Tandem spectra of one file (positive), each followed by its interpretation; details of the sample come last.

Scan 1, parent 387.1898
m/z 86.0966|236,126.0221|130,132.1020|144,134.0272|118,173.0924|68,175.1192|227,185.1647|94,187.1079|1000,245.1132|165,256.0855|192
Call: By mass alone: 173.0924 C7H13N2O3+, 132.1020 C6H14NO2+, 86.0966 C5H12N+. It comes off at 37 s.

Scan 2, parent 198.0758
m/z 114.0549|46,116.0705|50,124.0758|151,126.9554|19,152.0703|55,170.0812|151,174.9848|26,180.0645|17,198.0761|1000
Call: Likely Succinyl-L-proline, O=C(O)CCC(=O)N1CCCC1C(=O)O (C9H13NO5, [M+H-H2O]+). It comes off at 54 s.
Candidates for C9H13NO5 [M+H-H2O]+, with the chance of each: 0.81 Succinyl-L-proline, O=C(O)CCC(=O)N1CCCC1C(=O)O | 0.19 other
Peaks: 114.0549: C5H8NO2+ (piece *N1CCCC1C(=O)O) | 116.0705: C5H10NO2+ (piece *N1CCCC1C(=O)O) | 124.0758: C7H10NO+ (C2H2O3 lost) | 152.0703: C8H10NO2+ (CH2O2 lost) | 170.0812: C8H12NO3+ (CO lost) | 198.0761: C9H12NO4+ (precursor)

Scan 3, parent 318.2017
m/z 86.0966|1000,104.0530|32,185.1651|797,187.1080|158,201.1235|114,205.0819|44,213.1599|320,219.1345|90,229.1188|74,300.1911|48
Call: Tentatively Ile-Ser-Val, CCC(C)C(N)C(=O)NC(CO)C(=O)NC(C(=O)O)C(C)C or a related isomer (C14H27N3O5, [M+H]+). Class: Polypeptides. It comes off at 55 s.
Peaks: 86.0966: C5H12N+ | 185.1651: C10H21N2O+ (C4H7NO4 lost) | 187.1080: C8H15N2O3+ (C6H13NO2 lost) | 201.1235: C9H17N2O3+ (C5H11NO2 lost) | 205.0819: C7H13N2O5+ (C7H15N lost) | 213.1599: C11H21N2O2+ (C3H7NO3 lost) | 219.1345: C9H19N2O4+ (C5H9NO lost) | 229.1188: C10H17N2O4+ (C4H11NO lost) | 300.1911: C14H26N3O4+ (H2O lost)

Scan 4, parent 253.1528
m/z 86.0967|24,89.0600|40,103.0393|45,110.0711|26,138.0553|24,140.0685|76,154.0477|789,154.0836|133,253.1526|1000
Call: Ion formula probably C11H22N2NaO3+. It comes off at 119 s.
Peaks: 103.0393: C4H7O3+ (C7H15N2Na lost) | 140.0685: C5H11NNaO2+ (C6H11NO lost) | 154.0477: C5H9NNaO3+ (C6H13N lost) | 154.0836: C6H13NNaO2+ (C5H9NO lost) | 253.1526: C11H22N2NaO3+ (precursor)

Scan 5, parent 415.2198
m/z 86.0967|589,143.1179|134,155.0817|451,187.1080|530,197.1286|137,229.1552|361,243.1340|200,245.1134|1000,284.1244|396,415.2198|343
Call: Ion formula probably C18H31N4O7+. It comes off at 122 s.
Peaks: 86.0967: C5H12N+ | 143.1179: C7H15N2O+ | 155.0817: C7H11N2O2+ | 187.1080: C8H15N2O3+ | 197.1286: C10H17N2O2+ | 229.1552: C11H21N2O3+ (C7H10N2O4 lost) | 243.1340: C11H19N2O4+ (C7H12N2O3 lost) | 245.1134: C10H17N2O5+ (C8H14N2O2 lost) | 284.1244: C12H18N3O5+ (C6H13NO2 lost) | 415.2198: C18H31N4O7+ (precursor)

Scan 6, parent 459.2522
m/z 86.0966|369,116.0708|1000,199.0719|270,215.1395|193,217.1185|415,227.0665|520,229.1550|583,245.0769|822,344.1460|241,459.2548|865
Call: Candidate ion formulas, none certain: C22H39N2O6S+ (89% of fragment height). By mass alone: 116.0708 C5H10NO2+, 86.0966 C5H12N+. It comes off at 123 s.

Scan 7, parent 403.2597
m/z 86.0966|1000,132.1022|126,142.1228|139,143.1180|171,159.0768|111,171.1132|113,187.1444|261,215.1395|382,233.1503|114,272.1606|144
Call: Candidate ion formulas, none certain: C23H35N2O4+ (84% of fragment height). If right, neutral C23H34N2O4, [M+H]+. Assuming C23H35N2O4+: fragment formulas: 233.1503 C10H21N2O4+, 215.1395 C10H19N2O3+, 187.1444 C9H19N2O2+, 171.1132 C8H15N2O2+, 159.0768 C6H11N2O3+, 143.1180 C7H15N2O+, 142.1228 C8H16NO+, 132.1022 C6H14NO2+, 86.0966 C5H12N+. It comes off at 128 s.

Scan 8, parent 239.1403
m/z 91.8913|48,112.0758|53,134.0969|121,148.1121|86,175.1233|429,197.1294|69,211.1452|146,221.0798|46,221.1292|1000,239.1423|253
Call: C12H19N2O3+; most likely C12H18N2O3 as [M+H]+. No structure assigned. It comes off at 128 s.
Peaks: 112.0758: C6H10NO+ (C6H9NO2 lost) | 134.0969: C9H12N+ (C3H7NO3 lost) | 148.1121: C10H14N+ (C2H5NO3 lost) | 175.1233: C11H15N2+ (CH2O2 + H2O lost) | 197.1294: C10H17N2O2+ (C2H2O lost) | 211.1452: C11H19N2O2+ (CO lost) | 221.1292: C12H17N2O2+ (H2O lost)

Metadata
Organism: Mus musculus
MS platform: Q Exactive
Sample: material: feces
Data set: IHCair BSH mouse fecal QE
Tags: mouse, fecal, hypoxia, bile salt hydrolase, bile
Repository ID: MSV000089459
